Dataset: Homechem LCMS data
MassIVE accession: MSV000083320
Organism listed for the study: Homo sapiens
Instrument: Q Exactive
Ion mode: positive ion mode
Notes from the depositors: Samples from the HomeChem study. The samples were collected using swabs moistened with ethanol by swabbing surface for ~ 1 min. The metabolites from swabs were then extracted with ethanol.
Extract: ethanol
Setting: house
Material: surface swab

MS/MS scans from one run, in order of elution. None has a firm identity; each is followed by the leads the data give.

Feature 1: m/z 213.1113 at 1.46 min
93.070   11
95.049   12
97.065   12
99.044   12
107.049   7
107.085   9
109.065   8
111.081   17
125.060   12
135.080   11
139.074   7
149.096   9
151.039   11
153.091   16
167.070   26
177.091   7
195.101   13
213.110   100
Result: Precursor loses H2O to 195.101, C2H6O to 167.070, C2H4O2 to 153.091, CH2O2 + H2O to 149.096. Low-mass fragments fit 149.096 C10H13O+, 125.060 C7H9O2+, 111.081 C7H11O+, 109.065 C7H9O+, 107.085 C8H11+, 99.044 C5H7O2+, 97.065 C6H9O+, 93.070 C7H9+.

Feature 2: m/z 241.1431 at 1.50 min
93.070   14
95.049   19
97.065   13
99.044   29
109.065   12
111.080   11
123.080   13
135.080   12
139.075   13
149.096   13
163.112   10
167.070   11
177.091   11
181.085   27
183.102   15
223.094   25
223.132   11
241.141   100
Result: Precursor loses H2O to 223.132. Low-mass fragments fit 163.112 C11H15O+, 111.080 C7H11O+, 109.065 C7H9O+, 99.044 C5H7O2+, 97.065 C6H9O+, 95.049 C6H7O+, 93.070 C7H9+.

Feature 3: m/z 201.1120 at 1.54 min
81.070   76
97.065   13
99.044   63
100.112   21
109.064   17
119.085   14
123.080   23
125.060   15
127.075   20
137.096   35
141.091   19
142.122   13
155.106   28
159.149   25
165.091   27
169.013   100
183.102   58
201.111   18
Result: Ion formula C10H17O4+; adduct and structure open.
Fragment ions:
  81.070 = C6H9+ (loss of C4H8O4)
  97.065 = C6H9O+ (loss of C4H8O3)
  99.044 = C5H7O2+ (loss of C5H10O2)
  109.064 = C7H9O+ (loss of C3H8O3)
  119.085 = C9H11+ (loss of CH6O4)
  123.080 = C8H11O+ (loss of C2H6O3)
  125.060 = C7H9O2+ (loss of C3H8O2)
  127.075 = C7H11O2+ (loss of C3H6O2)
  137.096 = C9H13O+ (loss of CH2O2 + H2O)
  141.091 = C8H13O2+ (loss of C2H4O2)
  155.106 = C9H15O2+ (loss of CH2O2)
  165.091 = C10H13O2+ (loss of 2 H2O)
  183.102 = C10H15O3+ (loss of H2O)
  201.111 = C10H17O4+ (precursor)

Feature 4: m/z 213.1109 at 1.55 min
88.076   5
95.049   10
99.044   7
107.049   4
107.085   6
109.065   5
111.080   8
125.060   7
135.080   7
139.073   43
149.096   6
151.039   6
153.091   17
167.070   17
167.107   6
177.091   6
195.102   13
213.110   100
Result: Precursor loses C2H6O to 167.070, C2H4O2 to 153.091. Low-mass fragments fit 149.096 C10H13O+, 111.080 C7H11O+, 109.065 C7H9O+, 107.085 C8H11+, 99.044 C5H7O2+, 88.076 C4H10NO+.

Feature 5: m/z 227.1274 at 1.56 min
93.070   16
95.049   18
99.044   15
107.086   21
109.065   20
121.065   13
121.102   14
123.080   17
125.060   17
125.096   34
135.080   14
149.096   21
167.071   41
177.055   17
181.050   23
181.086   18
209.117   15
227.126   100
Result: C12H19O4+; most likely C12H18O4 as [M+H]+. No structure assigned. A better scan would help confirm this.
Fragment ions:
  93.070 = C7H9+ (loss of C5H10O4)
  95.049 = C6H7O+ (loss of C6H12O3)
  99.044 = C5H7O2+ (loss of C7H12O2)
  107.086 = C8H11+ (loss of C4H8O4)
  109.065 = C7H9O+ (loss of C5H10O3)
  121.065 = C8H9O+ (loss of C4H10O3)
  121.102 = C9H13+ (loss of C3H6O4)
  123.080 = C8H11O+ (loss of C4H8O3)
  125.060 = C7H9O2+ (loss of C5H10O2)
  149.096 = C10H13O+ (loss of C2H6O3)
  167.071 = C9H11O3+ (loss of C3H8O)
  181.086 = C10H13O3+ (loss of C2H6O)
  209.117 = C12H17O3+ (loss of H2O)
  227.126 = C12H19O4+ (precursor)
Chance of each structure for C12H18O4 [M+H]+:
  0.07 [(2E,6E)-8-acetyloxyocta-2,6-dienyl] acetate, CC(=O)OCC=CCCC=CCOC(C)=O
  0.93 not listed

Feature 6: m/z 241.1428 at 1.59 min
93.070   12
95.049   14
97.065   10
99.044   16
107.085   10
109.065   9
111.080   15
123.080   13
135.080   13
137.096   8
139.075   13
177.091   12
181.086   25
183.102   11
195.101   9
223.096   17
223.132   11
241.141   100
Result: Precursor loses H2O to 223.132, C2H6O to 195.101. Low-mass fragments fit 137.096 C9H13O+, 123.080 C8H11O+, 111.080 C7H11O+, 107.085 C8H11+, 99.044 C5H7O2+, 97.065 C6H9O+, 95.049 C6H7O+, 93.070 C7H9+.

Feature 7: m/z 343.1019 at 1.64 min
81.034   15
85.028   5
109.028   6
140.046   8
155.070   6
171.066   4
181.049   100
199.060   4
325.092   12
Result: Tentatively COc1cc(C(=O)OCC2OC(O)C(O)C(O)C2O)cc(OC)c1O or a related isomer (C15H20O10, [M+H-H2O]+).
Fragment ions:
  81.034 = C5H5O+
  85.028 = C4H5O2+
  109.028 = C6H5O2+
  155.070 = C8H11O3+ (loss of C7H8O6)
  181.049 = C9H9O4+ (loss of C6H10O5)
  199.060 = C9H11O5+ (loss of C6H8O4)
  325.092 = C15H17O8+ (loss of H2O)
Chance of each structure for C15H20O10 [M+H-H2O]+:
  0.59 COc1cc(C(=O)OCC2OC(O)C(O)C(O)C2O)cc(OC)c1O
  0.05 Benzoic acid + 1O, 2MeO, O-Hex, COc1cc(C(=O)OC2OC(CO)C(O)C(O)C2O)cc(OC)c1O
  0.36 not listed

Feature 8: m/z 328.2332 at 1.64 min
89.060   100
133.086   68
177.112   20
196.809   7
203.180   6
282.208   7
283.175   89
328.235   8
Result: Tentatively CCOCCOCCOCCOCCOCCOCCO (C14H30O7, [M+NH4]+).
Fragment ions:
  89.060 = C4H9O2+
  133.086 = C6H13O3+ (loss of C8H21NO4)
  177.112 = C8H17O4+ (loss of C6H17NO3)
  283.175 = C12H27O7+ (loss of C2H7N)
  328.235 = C14H34NO7+ (precursor)
Chance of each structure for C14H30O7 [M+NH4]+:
  0.63 CCOCCOCCOCCOCCOCCOCCO
  0.37 not listed

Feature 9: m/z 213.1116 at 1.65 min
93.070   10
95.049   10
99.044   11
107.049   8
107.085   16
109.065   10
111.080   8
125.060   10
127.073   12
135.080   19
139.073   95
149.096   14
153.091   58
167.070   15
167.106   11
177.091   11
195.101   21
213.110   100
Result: Precursor loses H2O to 195.101, C2H6O to 167.070, C2H4O2 to 153.091, CH2O2 + H2O to 149.096. Low-mass fragments fit 149.096 C10H13O+, 125.060 C7H9O2+, 109.065 C7H9O+, 107.085 C8H11+, 107.049 C7H7O+, 99.044 C5H7O2+, 93.070 C7H9+.

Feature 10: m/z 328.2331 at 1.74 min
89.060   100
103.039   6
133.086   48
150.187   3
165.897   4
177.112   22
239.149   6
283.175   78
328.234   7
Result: Tentatively CCOCCOCCOCCOCCOCCOCCO (C14H30O7, [M+NH4]+). Class: Organooxygen compounds.
Fragment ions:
  89.060 = C4H9O2+
  103.039 = C4H7O3+
  133.086 = C6H13O3+ (loss of C8H21NO4)
  177.112 = C8H17O4+ (loss of C6H17NO3)
  239.149 = C10H23O6+ (loss of C4H11NO)
  283.175 = C12H27O7+ (loss of C2H7N)
  328.234 = C14H34NO7+ (precursor)
Chance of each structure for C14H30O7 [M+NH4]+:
  0.63 CCOCCOCCOCCOCCOCCOCCO
  0.37 not listed

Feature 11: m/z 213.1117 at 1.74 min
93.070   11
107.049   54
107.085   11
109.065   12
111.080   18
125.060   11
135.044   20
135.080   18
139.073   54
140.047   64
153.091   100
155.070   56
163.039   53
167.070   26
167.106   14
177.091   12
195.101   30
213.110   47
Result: Ion formula C11H17O4+; adduct and structure open. A better scan would help confirm this.
Fragment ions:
  93.070 = C7H9+ (loss of C4H8O4)
  107.049 = C7H7O+ (loss of C4H10O3)
  107.085 = C8H11+ (loss of C3H6O4)
  109.065 = C7H9O+ (loss of C4H8O3)
  111.080 = C7H11O+ (loss of C4H6O3)
  125.060 = C7H9O2+ (loss of C4H8O2)
  135.044 = C8H7O2+ (loss of C3H10O2)
  140.047 = C7H8O3+•
  153.091 = C9H13O2+ (loss of C2H4O2)
  155.070 = C8H11O3+ (loss of C3H6O)
  167.070 = C9H11O3+ (loss of C2H6O)
  167.106 = C10H15O2+ (loss of CH2O2)
  177.091 = C11H13O2+ (loss of 2 H2O)
  195.101 = C11H15O3+ (loss of H2O)
  213.110 = C11H17O4+ (precursor)

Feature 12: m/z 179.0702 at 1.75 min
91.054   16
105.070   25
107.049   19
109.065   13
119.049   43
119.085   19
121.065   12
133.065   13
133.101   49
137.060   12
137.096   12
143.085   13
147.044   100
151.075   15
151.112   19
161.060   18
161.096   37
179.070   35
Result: Tentatively Methyl 4-hydroxycinnamate, COC(=O)C=Cc1ccc(O)cc1 or a related isomer (C10H10O3, [M+H]+).
Fragment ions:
  91.054 = C7H7+ (loss of C3H4O3)
  105.070 = C8H9+ (loss of C2H2O3)
  107.049 = C7H7O+ (loss of C3H4O2)
  109.065 = C7H9O+ (loss of C3H2O2)
  119.049 = C8H7O+ (loss of C2H4O2)
  121.065 = C8H9O+ (loss of C2H2O2)
  133.065 = C9H9O+ (loss of CH2O2)
  137.060 = C8H9O2+ (loss of C2H2O)
  147.044 = C9H7O2+ (loss of CH4O)
  151.075 = C9H11O2+ (loss of CO)
  161.060 = C10H9O2+ (loss of H2O)
  179.070 = C10H11O3+ (precursor)
Chance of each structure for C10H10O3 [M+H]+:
  0.33 Methyl 4-hydroxycinnamate, COC(=O)C=Cc1ccc(O)cc1
  0.07 Coniferyl aldehyde, COc1cc(C=CC=O)ccc1O
  0.60 not listed

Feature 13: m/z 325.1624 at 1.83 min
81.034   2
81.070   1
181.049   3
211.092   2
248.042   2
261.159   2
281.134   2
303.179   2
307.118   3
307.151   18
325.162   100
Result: C15H26NaO6+; most likely C15H26O6 as [M+Na]+. No structure assigned.
Fragment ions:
  81.034 = C5H5O+
  81.070 = C6H9+
  307.151 = C15H24NaO5+ (loss of H2O)
  325.162 = C15H26NaO6+ (precursor)

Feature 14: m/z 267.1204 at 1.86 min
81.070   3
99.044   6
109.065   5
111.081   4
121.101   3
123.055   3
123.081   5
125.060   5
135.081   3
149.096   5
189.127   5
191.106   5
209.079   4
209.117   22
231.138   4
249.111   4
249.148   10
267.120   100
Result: C12H20NaO5+; most likely C12H20O5 as [M+Na]+. No structure assigned.
Fragment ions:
  81.070 = C6H9+ (loss of C6H11NaO5)
  99.044 = C5H7O2+ (loss of C7H13NaO3)
  109.065 = C7H9O+ (loss of C5H11NaO4)
  111.081 = C7H11O+ (loss of C5H9NaO4)
  121.101 = C9H13+ (loss of C3H7NaO5)
  123.081 = C8H11O+ (loss of C4H9NaO4)
  125.060 = C7H9O2+ (loss of C5H11NaO3)
  149.096 = C10H13O+ (loss of C2H7NaO4)
  191.106 = C12H15O2+ (loss of H5NaO3)
  209.079 = C9H14NaO4+ (loss of C3H6O)
  209.117 = C12H17O3+ (loss of H3NaO2)
  249.111 = C12H18NaO4+ (loss of H2O)
  267.120 = C12H20NaO5+ (precursor)

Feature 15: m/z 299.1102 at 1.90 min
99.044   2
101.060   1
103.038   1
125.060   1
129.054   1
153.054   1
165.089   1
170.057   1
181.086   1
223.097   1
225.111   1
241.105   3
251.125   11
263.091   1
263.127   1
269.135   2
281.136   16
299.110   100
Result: Tentative composition C12H20NaO7+. The call may need more than this one scan.

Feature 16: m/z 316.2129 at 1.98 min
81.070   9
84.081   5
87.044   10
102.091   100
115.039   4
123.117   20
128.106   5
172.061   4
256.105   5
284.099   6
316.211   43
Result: C16H30NO5+; most likely C16H29NO5 as [M+H]+. No structure assigned.
Fragment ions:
  81.070 = C6H9+
  84.081 = C5H10N+
  87.044 = C4H7O2+
  102.091 = C5H12NO+
  123.117 = C9H15+ (loss of C7H15NO5)
  128.106 = C7H14NO+ (loss of C9H16O4)
  172.061 = C7H10NO4+ (loss of C9H20O)
  316.211 = C16H30NO5+ (precursor)
Chance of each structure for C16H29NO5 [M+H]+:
  0.11 COC(=O)CCC(=O)OCCN1C(C)(C)CC(O)CC1(C)C
  0.03 CC1(C)CC(OC(=O)CCCC(=O)O)CC(C)(C)N1CCO (in silico)
  0.03 COC(=O)CCC(=O)OC1CC(C)(C)N(CCO)C(C)(C)C1 (in silico)
  0.83 not listed

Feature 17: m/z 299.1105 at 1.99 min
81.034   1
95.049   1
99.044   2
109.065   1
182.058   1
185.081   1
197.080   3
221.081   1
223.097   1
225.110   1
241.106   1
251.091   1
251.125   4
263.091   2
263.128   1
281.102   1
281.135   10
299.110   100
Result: Low-mass fragments fit 109.065 C7H9O+, 99.044 C5H7O2+, 95.049 C6H7O+, 81.034 C5H5O+.

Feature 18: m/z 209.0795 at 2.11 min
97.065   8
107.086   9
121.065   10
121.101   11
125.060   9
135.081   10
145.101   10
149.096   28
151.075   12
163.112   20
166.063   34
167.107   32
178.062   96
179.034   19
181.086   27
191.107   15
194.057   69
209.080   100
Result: Tentative composition C11H13O4+.
Fragment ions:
  97.065 = C6H9O+ (loss of C5H4O3)
  107.086 = C8H11+ (loss of C3H2O4)
  121.065 = C8H9O+ (loss of C3H4O3)
  121.101 = C9H13+ (loss of C2O4)
  125.060 = C7H9O2+ (loss of C4H4O2)
  151.075 = C9H11O2+ (loss of C2H2O2)
  166.063 = C9H10O3+•
  178.062 = C10H10O3+•
  179.034 = C9H7O4+ (loss of C2H6)
  181.086 = C10H13O3+ (loss of CO)
  194.057 = C10H10O4+•
  209.080 = C11H13O4+ (precursor)

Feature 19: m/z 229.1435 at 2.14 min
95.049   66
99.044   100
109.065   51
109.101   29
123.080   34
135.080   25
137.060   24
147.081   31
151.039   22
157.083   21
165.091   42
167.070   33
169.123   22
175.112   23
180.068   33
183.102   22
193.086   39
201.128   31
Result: C12H21O4+; most likely C12H20O4 as [M+H]+. No structure assigned.
Fragment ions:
  95.049 = C6H7O+ (loss of C6H14O3)
  99.044 = C5H7O2+ (loss of C7H14O2)
  109.065 = C7H9O+ (loss of C5H12O3)
  109.101 = C8H13+ (loss of C4H8O4)
  123.080 = C8H11O+ (loss of C4H10O3)
  147.081 = C10H11O+ (loss of C2H10O3)
  165.091 = C10H13O2+ (loss of C2H8O2)
  167.070 = C9H11O3+ (loss of C3H10O)
  169.123 = C10H17O2+ (loss of C2H4O2)
  175.112 = C12H15O+ (loss of 3 H2O)
  183.102 = C10H15O3+ (loss of C2H6O)

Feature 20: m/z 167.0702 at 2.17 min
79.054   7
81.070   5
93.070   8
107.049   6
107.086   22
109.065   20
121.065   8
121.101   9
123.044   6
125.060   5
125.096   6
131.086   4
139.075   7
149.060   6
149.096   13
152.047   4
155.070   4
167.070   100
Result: C9H11O3+; most likely C9H10O3 as [M+H]+. No structure assigned.
Fragment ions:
  79.054 = C6H7+ (loss of C3H4O3)
  81.070 = C6H9+ (loss of C3H2O3)
  93.070 = C7H9+ (loss of C2H2O3)
  107.049 = C7H7O+ (loss of C2H4O2)
  109.065 = C7H9O+ (loss of C2H2O2)
  121.065 = C8H9O+ (loss of CH2O2)
  123.044 = C7H7O2+ (loss of C2H4O)
  125.060 = C7H9O2+ (loss of C2H2O)
  139.075 = C8H11O2+ (loss of CO)
  149.060 = C9H9O2+ (loss of H2O)
  152.047 = C8H8O3+•
  167.070 = C9H11O3+ (precursor)

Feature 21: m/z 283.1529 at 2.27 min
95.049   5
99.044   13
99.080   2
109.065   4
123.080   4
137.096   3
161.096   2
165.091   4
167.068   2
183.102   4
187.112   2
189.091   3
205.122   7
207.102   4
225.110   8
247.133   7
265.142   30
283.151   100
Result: Tentative composition C13H24NaO5+. A better scan would help confirm this.
Fragment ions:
  95.049 = C6H7O+ (loss of C7H17NaO4)
  99.044 = C5H7O2+ (loss of C8H17NaO3)
  99.080 = C6H11O+ (loss of C7H13NaO4)
  109.065 = C7H9O+ (loss of C6H15NaO4)
  123.080 = C8H11O+ (loss of C5H13NaO4)
  137.096 = C9H13O+ (loss of C4H11NaO4)
  161.096 = C11H13O+ (loss of C2H11NaO4)
  165.091 = C10H13O2+ (loss of C3H11NaO3)
  167.068 = C7H12NaO3+ (loss of C6H12O2)
  183.102 = C10H15O3+ (loss of C3H9NaO2)
  187.112 = C13H15O+ (loss of H9NaO4)
  205.122 = C13H17O2+ (loss of H7NaO3)
  225.110 = C10H18NaO4+ (loss of C3H6O)
  283.151 = C13H24NaO5+ (precursor)

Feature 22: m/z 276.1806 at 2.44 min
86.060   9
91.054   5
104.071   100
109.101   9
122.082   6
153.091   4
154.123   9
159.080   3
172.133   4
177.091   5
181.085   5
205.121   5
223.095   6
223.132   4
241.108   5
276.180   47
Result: Tentative composition C13H26NO5+.
Fragment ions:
  86.060 = C4H8NO+ (loss of C9H18O4)
  91.054 = C7H7+ (loss of C6H19NO5)
  104.071 = C4H10NO2+ (loss of C9H16O3)
  109.101 = C8H13+ (loss of C5H13NO5)
  122.082 = C4H12NO3+ (loss of C9H14O2)
  154.123 = C9H16NO+ (loss of C4H10O4)
  172.133 = C9H18NO2+ (loss of C4H8O3)
  177.091 = C11H13O2+ (loss of C2H13NO3)
  276.180 = C13H26NO5+ (precursor)

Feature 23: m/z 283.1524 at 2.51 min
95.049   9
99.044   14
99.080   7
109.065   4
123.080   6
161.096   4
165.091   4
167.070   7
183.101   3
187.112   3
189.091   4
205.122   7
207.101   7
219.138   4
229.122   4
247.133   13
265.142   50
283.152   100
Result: Tentative composition C13H24NaO5+. A better scan would help confirm this.
Fragment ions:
  95.049 = C6H7O+ (loss of C7H17NaO4)
  99.044 = C5H7O2+ (loss of C8H17NaO3)
  99.080 = C6H11O+ (loss of C7H13NaO4)
  109.065 = C7H9O+ (loss of C6H15NaO4)
  123.080 = C8H11O+ (loss of C5H13NaO4)
  161.096 = C11H13O+ (loss of C2H11NaO4)
  165.091 = C10H13O2+ (loss of C3H11NaO3)
  183.101 = C10H15O3+ (loss of C3H9NaO2)
  187.112 = C13H15O+ (loss of H9NaO4)
  205.122 = C13H17O2+ (loss of H7NaO3)
  265.142 = C13H22NaO4+ (loss of H2O)
  283.152 = C13H24NaO5+ (precursor)

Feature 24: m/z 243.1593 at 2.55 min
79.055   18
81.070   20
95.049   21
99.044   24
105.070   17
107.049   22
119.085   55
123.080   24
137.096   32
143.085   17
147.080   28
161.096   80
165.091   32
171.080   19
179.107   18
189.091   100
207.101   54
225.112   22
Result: C13H23O4+; most likely C13H22O4 as [M+H]+. No structure assigned.
Fragment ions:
  79.055 = C6H7+ (loss of C7H16O4)
  81.070 = C6H9+ (loss of C7H14O4)
  95.049 = C6H7O+ (loss of C7H16O3)
  99.044 = C5H7O2+ (loss of C8H16O2)
  105.070 = C8H9+ (loss of C5H14O4)
  107.049 = C7H7O+ (loss of C6H16O3)
  119.085 = C9H11+ (loss of C4H12O4)
  123.080 = C8H11O+ (loss of C5H12O3)
  137.096 = C9H13O+ (loss of C4H10O3)
  143.085 = C11H11+ (loss of C2H12O4)
  147.080 = C10H11O+ (loss of C3H12O3)
  161.096 = C11H13O+ (loss of C2H10O3)
  165.091 = C10H13O2+ (loss of C3H10O2)
  179.107 = C11H15O2+ (loss of C2H8O2)

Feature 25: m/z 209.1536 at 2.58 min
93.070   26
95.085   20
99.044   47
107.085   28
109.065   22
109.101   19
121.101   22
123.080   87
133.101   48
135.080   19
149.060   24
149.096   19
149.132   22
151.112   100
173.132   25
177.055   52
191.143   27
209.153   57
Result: C13H21O2+; most likely C13H20O2 as [M+H]+. No structure assigned.
Fragment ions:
  93.070 = C7H9+ (loss of C6H12O2)
  95.085 = C7H11+ (loss of C6H10O2)
  99.044 = C5H7O2+ (loss of C8H14)
  107.085 = C8H11+ (loss of C5H10O2)
  109.065 = C7H9O+ (loss of C6H12O)
  109.101 = C8H13+ (loss of C5H8O2)
  121.101 = C9H13+ (loss of C4H8O2)
  123.080 = C8H11O+ (loss of C5H10O)
  133.101 = C10H13+ (loss of C3H8O2)
  149.096 = C10H13O+ (loss of C3H8O)
  149.132 = C11H17+ (loss of C2H4O2)
  151.112 = C10H15O+ (loss of C3H6O)
  173.132 = C13H17+ (loss of 2 H2O)
  191.143 = C13H19O+ (loss of H2O)
  209.153 = C13H21O2+ (precursor)
Chance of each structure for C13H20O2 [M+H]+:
  0.22 CC(=O)C=CC12OC1(C)CCCC2(C)C
  0.09 3,5,5-trimethyl-4-(3-oxobutyl)cyclohex-2-en-1-one, CC(=O)CCC1C(C)=CC(=O)CC1(C)C
  0.69 not listed
